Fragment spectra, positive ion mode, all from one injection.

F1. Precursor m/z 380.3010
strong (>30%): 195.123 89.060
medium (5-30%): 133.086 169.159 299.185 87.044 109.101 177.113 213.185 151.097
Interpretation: C19H42NO6+; most likely C19H38O6 as [M+NH4]+. No structure assigned. Retention time: 580 s.
Peak formulas, by exact mass: 87.044: C4H7O2+; 89.060: C4H9O2+; 109.101: C8H13+; 133.086: C6H13O3+; 151.097: C6H15O4+; 169.159: C11H21O+; 177.113: C8H17O4+; 195.123: C8H19O5+

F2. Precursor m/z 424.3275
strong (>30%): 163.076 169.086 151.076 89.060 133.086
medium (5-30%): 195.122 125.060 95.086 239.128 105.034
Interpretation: Candidate ion formulas, none certain: C21H46NO7+ 0.53. If right, neutral C21H42O7, [M+NH4]+. Assuming C21H46NO7+: assigned ions: 195.122 C8H19O5+, 169.086 C9H13O3+, 163.076 C10H11O2+, 151.076 C9H11O2+, 133.086 C6H13O3+, 125.060 C7H9O2+, 105.034 C7H5O+, 95.086 C7H11+, 89.060 C4H9O2+. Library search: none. Retention time: 594 s.

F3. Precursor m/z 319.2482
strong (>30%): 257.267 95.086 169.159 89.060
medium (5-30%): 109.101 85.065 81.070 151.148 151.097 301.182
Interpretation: Ion formula probably C17H35O5+. This ion alone may not settle the call. Retention time: 515 s.
Peak formulas, by exact mass: 81.070: C6H9+; 85.065: C5H9O+; 95.086: C7H11+; 109.101: C8H13+; 151.097: C6H15O4+; 151.148: C11H19+; 169.159: C11H21O+

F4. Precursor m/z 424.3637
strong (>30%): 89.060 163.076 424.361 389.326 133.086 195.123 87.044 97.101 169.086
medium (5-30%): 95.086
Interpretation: Neutral losses: H2O + NH3 to 389.326. Low-mass fragments fit 133.086 C6H13O3+, 97.101 C7H13+, 95.086 C7H11+, 89.060 C4H9O2+, 87.044 C4H7O2+. Possible markers: 133.086 (polyethylene glycol unit), 89.060 (polyethylene glycol unit). No confident formula. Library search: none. Retention time: 596 s.

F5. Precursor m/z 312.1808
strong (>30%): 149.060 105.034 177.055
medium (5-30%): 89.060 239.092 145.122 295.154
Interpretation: [M+NH4]+ of C16H22O5; best candidate, uncertain: 2-(2-butoxyethoxy)ethyl 2-oxo-2-phenylacetate, CCCCOCCOCCOC(=O)C(=O)c1ccccc1. Retention time: 605 s.
Candidates for C16H22O5 [M+NH4]+, with the chance of each: 2-(2-butoxyethoxy)ethyl 2-oxo-2-phenylacetate, CCCCOCCOCCOC(=O)C(=O)c1ccccc1, p=65%; something else, p=35%
Peak formulas, by exact mass: 89.060: C4H9O2+; 105.034: C7H5O+; 145.122: C8H17O2+; 149.060: C9H9O2+; 239.092: C12H15O5+; 295.154: C16H23O5+

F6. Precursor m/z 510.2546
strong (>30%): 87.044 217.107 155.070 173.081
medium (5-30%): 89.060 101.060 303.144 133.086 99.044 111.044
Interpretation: C22H40NO12+; most likely C22H36O12 as [M+NH4]+. No structure assigned. Retention time: 444 s.
Peak formulas, by exact mass: 87.044: C4H7O2+; 89.060: C4H9O2+; 99.044: C5H7O2+; 101.060: C5H9O2+; 111.044: C6H7O2+; 133.086: C6H13O3+; 155.070: C8H11O3+; 173.081: C8H13O4+; 217.107: C10H17O5+; 303.144: C14H23O7+

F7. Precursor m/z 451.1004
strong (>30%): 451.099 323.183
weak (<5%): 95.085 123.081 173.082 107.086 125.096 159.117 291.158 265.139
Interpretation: Ion formula C22H20NaO9+; adduct and structure open. This ion alone may not settle the call. Retention time: 588 s.

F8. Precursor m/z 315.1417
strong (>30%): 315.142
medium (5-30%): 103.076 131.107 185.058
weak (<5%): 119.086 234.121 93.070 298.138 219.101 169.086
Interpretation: Low-mass fragments fit 131.107 C7H15O2+, 119.086 C9H11+, 103.076 C5H11O2+, 93.070 C7H9+. No confident formula. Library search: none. Retention time: 316 s.

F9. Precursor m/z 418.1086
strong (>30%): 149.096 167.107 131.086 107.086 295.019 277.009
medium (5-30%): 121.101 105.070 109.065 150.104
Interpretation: Low-mass fragments fit 149.096 C10H13O+, 131.086 C10H11+, 121.101 C9H13+, 109.065 C7H9O+, 107.086 C8H11+, 105.070 C8H9+. No confident formula. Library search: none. Retention time: 450 s.

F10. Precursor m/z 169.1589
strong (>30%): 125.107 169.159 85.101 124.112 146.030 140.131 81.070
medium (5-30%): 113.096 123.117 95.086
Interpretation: C11H21O+; most likely C11H20O as [M+H]+. No structure assigned. Some main peaks are unassigned, so the spectrum may be mixed. Retention time: 543 s.

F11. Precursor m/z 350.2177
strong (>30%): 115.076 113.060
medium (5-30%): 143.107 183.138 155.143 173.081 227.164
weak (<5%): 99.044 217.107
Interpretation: C16H32NO7+; most likely C16H28O7 as [M+NH4]+. No structure assigned. Retention time: 532 s.
Candidates for C16H28O7 [M+NH4]+, with the chance of each: 6-[2-(2-hexanoyloxyethoxy)ethoxy]-6-oxohexanoic acid, CCCCCC(=O)OCCOCCOC(=O)CCCCC(=O)O, p=10%; something else, p=90%
Peak formulas, by exact mass: 99.044: C5H7O2+; 113.060: C6H9O2+; 115.076: C6H11O2+; 143.107: C8H15O2+; 155.143: C10H19O+; 173.081: C8H13O4+; 183.138: C11H19O2+; 217.107: C10H17O5+; 227.164: C13H23O3+

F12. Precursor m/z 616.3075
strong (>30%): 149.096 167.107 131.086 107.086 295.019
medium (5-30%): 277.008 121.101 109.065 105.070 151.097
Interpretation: Low-mass fragments fit 149.096 C10H13O+, 131.086 C10H11+, 121.101 C9H13+, 109.065 C7H9O+, 107.086 C8H11+, 105.070 C8H9+. No confident formula. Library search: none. Retention time: 721 s.

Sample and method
Source given for the study: environmental samples
Mass spectrometer: Q Exactive
Material: reef water dissolved organic matter
Setting: coral reef
Dataset: Moorea2021 Diel PearlJam Recharge
Repository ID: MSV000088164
